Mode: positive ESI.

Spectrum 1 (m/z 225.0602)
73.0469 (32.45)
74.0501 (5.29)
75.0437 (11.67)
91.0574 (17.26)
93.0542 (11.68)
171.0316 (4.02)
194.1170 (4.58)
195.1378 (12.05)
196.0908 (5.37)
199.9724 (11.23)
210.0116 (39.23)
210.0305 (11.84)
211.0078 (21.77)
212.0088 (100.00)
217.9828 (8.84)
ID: By mass alone: 93.0542 C3H9O3+, 75.0437 C3H7O2+. Formula: undetermined. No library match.

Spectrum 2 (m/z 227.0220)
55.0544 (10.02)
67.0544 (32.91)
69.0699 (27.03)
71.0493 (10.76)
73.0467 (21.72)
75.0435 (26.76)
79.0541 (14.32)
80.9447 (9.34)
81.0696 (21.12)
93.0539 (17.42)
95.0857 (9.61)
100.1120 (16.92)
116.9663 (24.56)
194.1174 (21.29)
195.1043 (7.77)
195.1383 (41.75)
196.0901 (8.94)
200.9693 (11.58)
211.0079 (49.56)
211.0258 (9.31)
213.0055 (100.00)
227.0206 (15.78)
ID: By mass alone: 93.0539 C3H9O3+, 79.0541 C6H7+, 75.0435 C3H7O2+, 71.0493 C4H7O+, 69.0699 C5H9+, 67.0544 C5H7+, 55.0544 C4H7+. Formula: undetermined. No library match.

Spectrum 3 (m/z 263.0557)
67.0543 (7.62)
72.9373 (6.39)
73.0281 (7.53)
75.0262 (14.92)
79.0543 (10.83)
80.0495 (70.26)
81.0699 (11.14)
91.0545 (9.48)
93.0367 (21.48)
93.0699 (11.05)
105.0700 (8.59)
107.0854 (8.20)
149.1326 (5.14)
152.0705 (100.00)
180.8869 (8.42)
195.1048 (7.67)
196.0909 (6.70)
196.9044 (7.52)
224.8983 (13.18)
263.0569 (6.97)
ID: By mass alone: 105.0700 C8H9+, 93.0699 C7H9+, 91.0545 C7H7+, 80.0495 C5H6N+, 79.0543 C6H7+, 73.0281 C3H5O2+, 67.0543 C5H7+. Formula: undetermined. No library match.

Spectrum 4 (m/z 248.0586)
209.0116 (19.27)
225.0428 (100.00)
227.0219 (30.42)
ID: Likely siloxane background ion.

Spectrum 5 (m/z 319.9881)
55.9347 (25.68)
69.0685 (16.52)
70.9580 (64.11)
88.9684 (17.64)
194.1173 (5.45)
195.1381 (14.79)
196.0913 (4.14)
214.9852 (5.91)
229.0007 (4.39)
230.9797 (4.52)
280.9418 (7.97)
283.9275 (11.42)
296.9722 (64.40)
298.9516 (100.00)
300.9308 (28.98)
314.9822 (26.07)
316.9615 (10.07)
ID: Likely inorganic or metal-containing ion.

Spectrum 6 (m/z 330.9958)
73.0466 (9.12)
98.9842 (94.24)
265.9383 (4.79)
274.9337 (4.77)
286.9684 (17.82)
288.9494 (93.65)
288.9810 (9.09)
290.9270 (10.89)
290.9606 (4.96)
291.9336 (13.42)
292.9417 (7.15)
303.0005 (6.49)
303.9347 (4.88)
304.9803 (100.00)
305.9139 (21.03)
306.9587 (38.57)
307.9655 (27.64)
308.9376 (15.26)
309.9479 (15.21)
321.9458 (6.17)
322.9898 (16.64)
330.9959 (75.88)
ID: Likely inorganic or metal-containing ion.

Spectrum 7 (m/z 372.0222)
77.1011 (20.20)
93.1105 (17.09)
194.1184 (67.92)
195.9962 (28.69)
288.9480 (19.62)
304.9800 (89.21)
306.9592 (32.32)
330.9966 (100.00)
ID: Formula candidates: C16H16Cl2NO3S+ (score 0.10, explains 72%). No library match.

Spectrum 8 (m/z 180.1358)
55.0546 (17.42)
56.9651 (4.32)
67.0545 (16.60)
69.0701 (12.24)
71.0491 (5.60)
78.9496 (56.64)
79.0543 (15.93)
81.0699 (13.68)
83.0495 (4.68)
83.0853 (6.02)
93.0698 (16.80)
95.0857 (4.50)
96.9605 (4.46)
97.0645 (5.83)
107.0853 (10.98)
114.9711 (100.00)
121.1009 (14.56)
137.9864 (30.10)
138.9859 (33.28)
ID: By mass alone: 83.0853 C6H11+, 71.0491 C4H7O+, 69.0701 C5H9+, 55.0546 C4H7+. Formula: undetermined. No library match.

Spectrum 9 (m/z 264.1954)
67.0545 (4.66) <C5H7+>
69.9790 (6.81)
70.0035 (6.73)
73.0286 (9.96) <C3H5O2+>
80.0495 (48.14) <C5H6N+>
107.0489 (12.52) <C7H7O+>
152.0707 (100.00) <C8H10NO2+>
194.1170 (4.20) <C11H16NO2+>
195.1377 (6.57) <C12H19O2+>
264.1957 (38.31) <precursor>
ID: Likely formula C16H26NO2 ([M]+, ion C16H26NO2+).

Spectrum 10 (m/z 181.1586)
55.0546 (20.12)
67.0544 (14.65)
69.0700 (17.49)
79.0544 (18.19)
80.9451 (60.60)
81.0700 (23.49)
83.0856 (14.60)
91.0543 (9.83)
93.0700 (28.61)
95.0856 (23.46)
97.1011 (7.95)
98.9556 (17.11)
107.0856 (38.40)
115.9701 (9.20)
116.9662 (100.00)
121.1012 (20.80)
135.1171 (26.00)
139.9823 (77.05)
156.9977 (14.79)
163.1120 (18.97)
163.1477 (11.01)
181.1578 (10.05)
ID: Composition C12H21O+; not identified further.

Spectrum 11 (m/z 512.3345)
60.0811 (22.46) <C3H10N+>
71.0730 (12.55)
86.0965 (60.40) <C5H12N+>
98.9840 (14.17) <H4O4P+>
104.1070 (89.55) <C5H14NO+>
124.9999 (32.13) <C2H6O4P+>
184.0733 (100.00) <C5H15NO4P+>
195.1376 (4.18) <C12H19O2+>
ID: Tentatively the lipid LPC 16:0;O (C24H50NO8P, [M+H]+).

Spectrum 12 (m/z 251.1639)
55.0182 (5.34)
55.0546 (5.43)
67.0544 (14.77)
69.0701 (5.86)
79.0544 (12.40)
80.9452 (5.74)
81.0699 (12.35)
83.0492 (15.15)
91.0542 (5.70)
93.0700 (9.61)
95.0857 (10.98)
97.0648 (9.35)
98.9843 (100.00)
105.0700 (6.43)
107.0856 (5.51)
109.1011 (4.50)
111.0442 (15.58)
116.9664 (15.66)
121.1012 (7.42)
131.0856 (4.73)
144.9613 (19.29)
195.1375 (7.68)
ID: Ion formula probably C15H23O3+. Much of the strong signal is not assigned to this ion.

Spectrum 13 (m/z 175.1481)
67.0542 (9.30) <C5H7+>
79.0542 (14.36) <C6H7+>
81.0698 (21.04) <C6H9+>
91.0541 (38.09) <C7H7+>
93.0699 (15.25) <C7H9+>
95.0854 (11.31) <C7H11+>
98.9841 (100.00)
105.0697 (34.69) <C8H9+>
119.0854 (31.52) <C9H11+>
131.0854 (4.89) <C10H11+>
133.1009 (24.29) <C10H13+>
147.1166 (12.44) <C11H15+>
175.1481 (39.36) <precursor>
ID: Composition C13H19+; not identified further.
Candidates for C13H20O [M+H-H2O]+, with the chance of each: Ionone, CC(=O)C=CC1C(C)=CCCC1(C)C (10%) | 2,4,7-Tridecatrienal, CCCCCC=CCC=CC=CC=O (6%) | CCC=CC=CC=CC=CC(O)CC (in silico) (4%) | 6-prop-1-en-2-yl-2,3,4,4a,5,6,7,8-octahydronaphthalen-2-ol, C=C(C)C1CCC2=CC(O)CCC2C1 (4%) | C=CC=CCC(O)C=CC=CCCC (in silico) (3%) | other (73%)

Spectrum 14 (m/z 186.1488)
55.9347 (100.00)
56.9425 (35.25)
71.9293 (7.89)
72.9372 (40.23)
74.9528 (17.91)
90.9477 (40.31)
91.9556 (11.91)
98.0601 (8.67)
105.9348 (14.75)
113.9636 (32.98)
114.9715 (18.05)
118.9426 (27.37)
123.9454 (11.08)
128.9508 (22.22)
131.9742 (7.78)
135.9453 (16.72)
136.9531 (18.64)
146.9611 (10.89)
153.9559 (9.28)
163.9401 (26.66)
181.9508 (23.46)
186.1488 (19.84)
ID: Ion formula probably C10H20NO2+. Much of the strong signal is not assigned to this ion.

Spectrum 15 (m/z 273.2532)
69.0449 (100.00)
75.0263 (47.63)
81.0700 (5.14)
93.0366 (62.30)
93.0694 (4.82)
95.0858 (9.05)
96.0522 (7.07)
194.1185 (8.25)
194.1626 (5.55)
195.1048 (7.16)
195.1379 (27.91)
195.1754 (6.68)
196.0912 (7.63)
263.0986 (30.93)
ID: By mass alone: 69.0449 C3H5N2+. Formula: undetermined. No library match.

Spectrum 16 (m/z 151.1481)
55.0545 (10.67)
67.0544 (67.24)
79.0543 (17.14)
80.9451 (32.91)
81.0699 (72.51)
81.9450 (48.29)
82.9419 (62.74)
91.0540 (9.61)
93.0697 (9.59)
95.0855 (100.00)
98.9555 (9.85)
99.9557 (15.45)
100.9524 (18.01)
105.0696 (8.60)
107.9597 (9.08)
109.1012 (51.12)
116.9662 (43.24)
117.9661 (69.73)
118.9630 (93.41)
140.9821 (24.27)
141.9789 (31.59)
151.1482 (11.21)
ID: Composition C11H19+; not identified further. Much of the strong signal is not assigned to this ion.

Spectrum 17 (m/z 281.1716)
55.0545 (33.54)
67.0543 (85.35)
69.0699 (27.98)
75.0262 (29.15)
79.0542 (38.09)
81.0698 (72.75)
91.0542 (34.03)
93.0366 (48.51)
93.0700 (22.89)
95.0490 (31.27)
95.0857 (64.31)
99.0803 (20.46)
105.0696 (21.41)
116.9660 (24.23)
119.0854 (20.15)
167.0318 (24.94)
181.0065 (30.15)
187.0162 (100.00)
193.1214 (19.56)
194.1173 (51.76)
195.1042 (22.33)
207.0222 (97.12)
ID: By mass alone: 99.0803 C6H11O+, 95.0857 C7H11+, 81.0698 C6H9+, 79.0542 C6H7+, 69.0699 C5H9+, 67.0543 C5H7+, 55.0545 C4H7+. Formula: undetermined. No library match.

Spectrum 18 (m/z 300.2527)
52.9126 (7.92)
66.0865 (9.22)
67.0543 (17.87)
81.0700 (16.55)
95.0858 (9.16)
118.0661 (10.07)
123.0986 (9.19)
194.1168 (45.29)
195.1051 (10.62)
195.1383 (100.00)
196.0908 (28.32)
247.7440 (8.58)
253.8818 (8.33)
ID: By mass alone: 95.0858 C7H11+, 81.0700 C6H9+, 67.0543 C5H7+. Formula: undetermined. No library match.

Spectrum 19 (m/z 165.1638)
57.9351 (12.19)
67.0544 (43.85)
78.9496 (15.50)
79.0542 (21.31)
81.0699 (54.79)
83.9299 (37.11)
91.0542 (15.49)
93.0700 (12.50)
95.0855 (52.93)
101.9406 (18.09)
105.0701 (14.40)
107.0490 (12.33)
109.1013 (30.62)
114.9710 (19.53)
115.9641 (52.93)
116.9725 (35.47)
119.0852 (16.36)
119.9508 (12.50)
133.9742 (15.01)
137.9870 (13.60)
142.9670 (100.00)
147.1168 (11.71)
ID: Composition C12H21+; not identified further. Much of the strong signal is not assigned to this ion.

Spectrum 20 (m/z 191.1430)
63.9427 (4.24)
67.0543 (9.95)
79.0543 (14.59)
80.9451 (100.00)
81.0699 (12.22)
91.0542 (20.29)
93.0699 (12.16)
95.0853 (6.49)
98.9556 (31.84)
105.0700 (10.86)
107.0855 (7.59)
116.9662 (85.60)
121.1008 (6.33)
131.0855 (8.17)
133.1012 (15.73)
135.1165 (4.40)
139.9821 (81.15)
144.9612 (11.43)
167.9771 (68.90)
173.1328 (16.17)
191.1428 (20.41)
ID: Ion formula probably C13H19O+. Much of the strong signal is not assigned to this ion.

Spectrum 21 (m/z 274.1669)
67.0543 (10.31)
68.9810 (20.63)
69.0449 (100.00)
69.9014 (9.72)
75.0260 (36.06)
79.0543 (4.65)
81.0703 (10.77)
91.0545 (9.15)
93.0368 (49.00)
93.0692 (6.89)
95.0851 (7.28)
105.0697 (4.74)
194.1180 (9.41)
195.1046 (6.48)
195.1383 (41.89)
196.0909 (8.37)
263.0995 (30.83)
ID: By mass alone: 95.0851 C7H11+, 93.0692 C7H9+, 81.0703 C6H9+, 69.0449 C3H5N2+, 67.0543 C5H7+. Formula: undetermined. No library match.

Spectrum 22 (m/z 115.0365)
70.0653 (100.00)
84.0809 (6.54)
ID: Formula: undetermined. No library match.
